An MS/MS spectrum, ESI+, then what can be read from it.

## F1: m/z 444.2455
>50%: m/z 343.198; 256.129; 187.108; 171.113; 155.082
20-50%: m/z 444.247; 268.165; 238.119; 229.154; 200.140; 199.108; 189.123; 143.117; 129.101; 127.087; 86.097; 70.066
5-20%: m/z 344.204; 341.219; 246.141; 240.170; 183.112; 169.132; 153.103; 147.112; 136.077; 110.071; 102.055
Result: Low-mass fragments fit 155.082 C7H11N2O2+, 147.112 C6H15N2O2+, 127.087 C6H11N2O+, 102.055 C4H8NO2+. Observed at 2.0 min.

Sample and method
Sample origin: Mus musculus
Acquired on: impact
Study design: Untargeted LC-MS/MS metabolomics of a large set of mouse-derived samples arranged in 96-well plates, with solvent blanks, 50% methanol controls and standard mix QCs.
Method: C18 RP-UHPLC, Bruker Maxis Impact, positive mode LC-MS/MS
